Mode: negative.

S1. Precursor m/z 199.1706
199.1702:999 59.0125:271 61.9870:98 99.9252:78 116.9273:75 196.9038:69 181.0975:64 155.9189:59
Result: Ion formula C12H23O2-; adduct and structure open. A better scan would help confirm this. It comes off at 321 s. Energy setting: 24.

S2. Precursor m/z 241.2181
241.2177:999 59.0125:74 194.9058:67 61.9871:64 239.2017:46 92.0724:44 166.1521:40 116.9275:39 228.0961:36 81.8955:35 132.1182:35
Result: Ion formula C15H29O2-; adduct and structure open. A better scan would help confirm this. It comes off at 329 s. Energy setting: 24.

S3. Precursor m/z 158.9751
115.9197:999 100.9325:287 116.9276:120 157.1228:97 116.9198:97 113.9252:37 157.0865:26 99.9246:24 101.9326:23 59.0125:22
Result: Likely inorganic or metal-containing ion. Confidence 0.80. It comes off at 329 s. Energy setting: 24.

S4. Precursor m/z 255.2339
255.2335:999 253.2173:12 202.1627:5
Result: Ion formula C16H31O2-; adduct and structure open. A better scan would help confirm this. It comes off at 323 s. Energy setting: 24.

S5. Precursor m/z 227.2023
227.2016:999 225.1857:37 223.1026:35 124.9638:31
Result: Ion formula C14H27O2-; adduct and structure open. A better scan would help confirm this. It comes off at 317 s. Energy setting: 24.

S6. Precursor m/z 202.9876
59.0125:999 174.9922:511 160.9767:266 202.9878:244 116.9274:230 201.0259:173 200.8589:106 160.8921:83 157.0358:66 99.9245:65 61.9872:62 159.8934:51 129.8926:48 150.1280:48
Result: Losses from the precursor: CO to 174.9922, C2H2O to 160.9767. No confident formula. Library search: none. It comes off at 326 s. Energy setting: 24.

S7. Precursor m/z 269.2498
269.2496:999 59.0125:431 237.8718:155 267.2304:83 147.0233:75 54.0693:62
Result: Tentative composition C17H33O2-. The spectrum may be mixed. It comes off at 318 s. Energy setting: 24.

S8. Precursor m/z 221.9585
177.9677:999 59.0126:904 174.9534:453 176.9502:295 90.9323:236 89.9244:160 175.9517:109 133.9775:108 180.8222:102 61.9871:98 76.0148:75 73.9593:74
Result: Likely inorganic or metal-containing ion. Confidence 0.80. It comes off at 319 s. Energy setting: 24.

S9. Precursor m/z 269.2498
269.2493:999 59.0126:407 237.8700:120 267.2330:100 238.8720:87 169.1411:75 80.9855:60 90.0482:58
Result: Ion C17H33O2-, likely [M-H]- of C17H34O2; structure open. The spectrum may be mixed. It comes off at 329 s. Energy setting: 24.

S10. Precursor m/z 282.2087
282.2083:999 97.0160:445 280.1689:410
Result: Ion formula C16H28NO3-; adduct and structure open. A better scan would help confirm this. It comes off at 325 s. Energy setting: 24.

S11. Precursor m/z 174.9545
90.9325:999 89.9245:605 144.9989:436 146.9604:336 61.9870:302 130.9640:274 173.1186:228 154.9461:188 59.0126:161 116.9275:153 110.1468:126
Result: Likely inorganic or metal-containing ion. Confidence 0.80. It comes off at 325 s. Energy setting: 24.

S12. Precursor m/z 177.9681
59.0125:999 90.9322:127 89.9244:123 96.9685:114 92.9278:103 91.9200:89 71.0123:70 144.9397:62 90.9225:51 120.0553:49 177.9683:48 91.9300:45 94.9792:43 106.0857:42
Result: Likely inorganic or metal-containing ion. Confidence 0.80. It comes off at 317 s. Energy setting: 24.

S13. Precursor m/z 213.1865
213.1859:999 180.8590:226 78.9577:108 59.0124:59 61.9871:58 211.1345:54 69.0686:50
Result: Ion formula C13H25O2-; adduct and structure open. A better scan would help confirm this. It comes off at 319 s. Energy setting: 24.

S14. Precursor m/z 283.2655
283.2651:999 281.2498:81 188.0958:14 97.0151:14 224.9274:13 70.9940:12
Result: Ion C18H35O2-, likely [M-H]- of C18H36O2; structure open. It comes off at 321 s. Energy setting: 24.

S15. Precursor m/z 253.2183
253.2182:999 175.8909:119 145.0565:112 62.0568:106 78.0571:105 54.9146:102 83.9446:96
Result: Tentative composition C16H29O2-. It comes off at 328 s. Energy setting: 24.

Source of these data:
Organism: Homo sapiens
Mass spectrometer: Thermo Q Exactive Orbitrap
This injection: genotype: IFITM3 overexpression; material: cultured cells; strain: THP1; group: THP1 Oe-IFITM3; chromatography: Reversed phase; ACQUITY UPLC HSS T3 (150 x 2.1mm,1.8um)
Project: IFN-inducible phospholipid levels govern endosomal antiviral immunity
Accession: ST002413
